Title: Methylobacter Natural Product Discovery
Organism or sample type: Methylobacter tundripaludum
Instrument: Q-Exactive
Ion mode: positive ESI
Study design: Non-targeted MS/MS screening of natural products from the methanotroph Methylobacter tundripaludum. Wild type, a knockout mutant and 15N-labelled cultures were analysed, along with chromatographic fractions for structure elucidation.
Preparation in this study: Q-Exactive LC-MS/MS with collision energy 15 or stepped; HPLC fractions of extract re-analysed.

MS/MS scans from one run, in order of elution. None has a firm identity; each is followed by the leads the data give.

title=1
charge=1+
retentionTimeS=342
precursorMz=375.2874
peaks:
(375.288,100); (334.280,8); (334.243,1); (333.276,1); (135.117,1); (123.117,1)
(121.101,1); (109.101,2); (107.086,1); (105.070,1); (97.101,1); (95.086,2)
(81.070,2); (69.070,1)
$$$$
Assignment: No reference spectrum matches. No confident formula. Precursor loses C2H2O to 333.276. Low-mass fragments fit 135.117 C10H15+, 121.101 C9H13+, 109.101 C8H13+, 107.086 C8H11+, 97.101 C7H13+, 95.086 C7H11+, 81.070 C6H9+, 69.070 C5H9+.

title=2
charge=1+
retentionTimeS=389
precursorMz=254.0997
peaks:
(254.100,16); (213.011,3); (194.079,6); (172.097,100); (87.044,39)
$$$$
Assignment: Fragment formulas: 194.079 C8H13NNaO3+, 172.097 C8H14NO3+, 87.044 C4H7O2+. [M+Na]+ of C10H17NO5; best candidate, uncertain: 2-[acetyl(2-acetyloxyethyl)amino]ethyl acetate, CC(=O)OCCN(CCOC(C)=O)C(C)=O. Likely class: Carboxylic acids and derivatives.
Chance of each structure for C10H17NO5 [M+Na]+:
  2-[acetyl(2-acetyloxyethyl)amino]ethyl acetate, CC(=O)OCCN(CCOC(C)=O)C(C)=O, p=65%
  something else, p=35%

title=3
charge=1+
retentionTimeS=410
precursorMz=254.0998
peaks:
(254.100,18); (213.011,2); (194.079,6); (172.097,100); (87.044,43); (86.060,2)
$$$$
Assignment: Fragments: 194.079 C8H13NNaO3+, 172.097 C8H14NO3+, 87.044 C4H7O2+. [M+Na]+ of C10H17NO5; best candidate, uncertain: 2-[acetyl(2-acetyloxyethyl)amino]ethyl acetate, CC(=O)OCCN(CCOC(C)=O)C(C)=O. Likely class: Carboxylic acids and derivatives.
Chance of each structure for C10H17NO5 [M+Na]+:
  2-[acetyl(2-acetyloxyethyl)amino]ethyl acetate, CC(=O)OCCN(CCOC(C)=O)C(C)=O, p=65%
  something else, p=35%

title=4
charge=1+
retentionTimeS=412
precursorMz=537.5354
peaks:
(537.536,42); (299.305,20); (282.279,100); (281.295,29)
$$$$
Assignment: Fragment formulas: 299.305 C18H39N2O+, 282.279 C18H36NO+, 281.295 C18H37N2+. [M+H]+ of C34H68N2O2; probably N-[2-(hexadecanoylamino)ethyl]hexadecanamide, CCCCCCCCCCCCCCCC(=O)NCCNC(=O)CCCCCCCCCCCCCCC or a near isomer. Likely class: Fatty Acyls.
Chance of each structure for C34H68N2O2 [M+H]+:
  N-[2-(hexadecanoylamino)ethyl]hexadecanamide, CCCCCCCCCCCCCCCC(=O)NCCNC(=O)CCCCCCCCCCCCCCC, p=73%
  2-hexyl-N-[2-(2-hexyldecanoylamino)ethyl]decanamide, CCCCCCCCC(CCCCCC)C(=O)NCCNC(=O)C(CCCCCC)CCCCCCCC, p=4%
  something else, p=23%

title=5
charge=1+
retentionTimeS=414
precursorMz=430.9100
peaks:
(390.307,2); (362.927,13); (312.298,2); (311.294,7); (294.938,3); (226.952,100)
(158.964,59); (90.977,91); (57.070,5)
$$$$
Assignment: Reads as inorganic or metal-containing ion.

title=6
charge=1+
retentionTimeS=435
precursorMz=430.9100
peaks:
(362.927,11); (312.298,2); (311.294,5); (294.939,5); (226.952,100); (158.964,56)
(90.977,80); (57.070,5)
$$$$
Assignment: Reads as inorganic or metal-containing ion.

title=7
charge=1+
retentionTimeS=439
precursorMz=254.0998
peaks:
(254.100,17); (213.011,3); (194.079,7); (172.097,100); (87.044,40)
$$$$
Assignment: Fragment formulas: 194.079 C8H13NNaO3+, 172.097 C8H14NO3+, 87.044 C4H7O2+. [M+Na]+ of C10H17NO5; best candidate, uncertain: 2-[acetyl(2-acetyloxyethyl)amino]ethyl acetate, CC(=O)OCCN(CCOC(C)=O)C(C)=O. Likely class: Carboxylic acids and derivatives.
Chance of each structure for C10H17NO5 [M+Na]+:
  2-[acetyl(2-acetyloxyethyl)amino]ethyl acetate, CC(=O)OCCN(CCOC(C)=O)C(C)=O, p=65%
  something else, p=35%

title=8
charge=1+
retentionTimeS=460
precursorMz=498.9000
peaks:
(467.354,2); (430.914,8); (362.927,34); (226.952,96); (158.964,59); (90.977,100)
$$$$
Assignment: Reads as inorganic or metal-containing ion.

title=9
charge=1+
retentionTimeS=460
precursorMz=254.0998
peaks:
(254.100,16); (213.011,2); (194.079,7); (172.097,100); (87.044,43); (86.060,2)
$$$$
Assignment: Fragment formulas: 194.079 C8H13NNaO3+, 172.097 C8H14NO3+, 87.044 C4H7O2+. [M+Na]+ of C10H17NO5; best candidate, uncertain: 2-[acetyl(2-acetyloxyethyl)amino]ethyl acetate, CC(=O)OCCN(CCOC(C)=O)C(C)=O. Likely class: Carboxylic acids and derivatives.
Chance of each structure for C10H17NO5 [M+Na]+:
  2-[acetyl(2-acetyloxyethyl)amino]ethyl acetate, CC(=O)OCCN(CCOC(C)=O)C(C)=O, p=65%
  something else, p=35%

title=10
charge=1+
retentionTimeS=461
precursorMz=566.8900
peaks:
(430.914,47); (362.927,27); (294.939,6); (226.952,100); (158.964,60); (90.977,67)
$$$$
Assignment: Reads as inorganic or metal-containing ion.

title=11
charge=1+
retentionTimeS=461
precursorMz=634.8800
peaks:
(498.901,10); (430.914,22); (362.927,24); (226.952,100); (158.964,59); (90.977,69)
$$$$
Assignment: Reads as inorganic or metal-containing ion.

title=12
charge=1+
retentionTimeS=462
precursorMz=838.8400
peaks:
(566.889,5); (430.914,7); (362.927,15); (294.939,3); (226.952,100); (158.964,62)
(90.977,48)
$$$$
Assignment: Probably not a sample metabolite as such: salt cluster ion, C12H8O20F6Na11+. A better scan would help confirm this.

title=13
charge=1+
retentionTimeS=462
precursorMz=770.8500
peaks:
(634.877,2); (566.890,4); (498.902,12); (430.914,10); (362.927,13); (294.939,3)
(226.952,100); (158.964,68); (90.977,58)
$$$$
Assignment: Probably not a sample metabolite as such: salt cluster ion, C11H7O18F6Na10+. A better scan would help confirm this.

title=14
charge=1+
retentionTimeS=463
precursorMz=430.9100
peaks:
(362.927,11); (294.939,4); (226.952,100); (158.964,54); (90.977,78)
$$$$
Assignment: Reads as inorganic or metal-containing ion.

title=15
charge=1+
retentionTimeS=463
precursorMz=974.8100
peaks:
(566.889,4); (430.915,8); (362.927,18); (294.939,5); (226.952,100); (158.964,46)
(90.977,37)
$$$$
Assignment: Probably not a sample metabolite as such: salt cluster ion, C14H10O24F6Na13+.

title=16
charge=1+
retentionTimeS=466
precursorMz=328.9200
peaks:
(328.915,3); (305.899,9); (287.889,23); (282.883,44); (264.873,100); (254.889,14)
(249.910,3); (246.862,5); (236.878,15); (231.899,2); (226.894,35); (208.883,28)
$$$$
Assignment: Reads as inorganic or metal-containing ion.

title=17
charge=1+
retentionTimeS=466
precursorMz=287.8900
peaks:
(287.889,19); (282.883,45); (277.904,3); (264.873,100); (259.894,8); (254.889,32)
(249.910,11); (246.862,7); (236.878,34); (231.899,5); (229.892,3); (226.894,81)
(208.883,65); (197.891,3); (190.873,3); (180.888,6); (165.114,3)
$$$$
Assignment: Reads as inorganic or metal-containing ion.

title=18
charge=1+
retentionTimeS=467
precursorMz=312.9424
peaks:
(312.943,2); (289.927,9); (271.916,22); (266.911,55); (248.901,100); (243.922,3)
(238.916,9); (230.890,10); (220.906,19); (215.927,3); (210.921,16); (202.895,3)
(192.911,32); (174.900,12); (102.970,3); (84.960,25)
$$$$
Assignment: Reads as inorganic or metal-containing ion.

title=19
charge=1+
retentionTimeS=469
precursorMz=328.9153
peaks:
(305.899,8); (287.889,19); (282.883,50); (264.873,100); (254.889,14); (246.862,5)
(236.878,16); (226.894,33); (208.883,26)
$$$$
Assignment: Reads as inorganic or metal-containing ion.

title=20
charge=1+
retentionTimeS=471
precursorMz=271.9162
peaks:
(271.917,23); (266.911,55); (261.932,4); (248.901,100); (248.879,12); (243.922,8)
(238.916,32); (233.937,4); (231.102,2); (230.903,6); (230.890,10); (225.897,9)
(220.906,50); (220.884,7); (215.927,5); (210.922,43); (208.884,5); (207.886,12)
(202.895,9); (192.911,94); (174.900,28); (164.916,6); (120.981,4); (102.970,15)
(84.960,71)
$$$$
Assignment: Reads as inorganic or metal-containing ion.
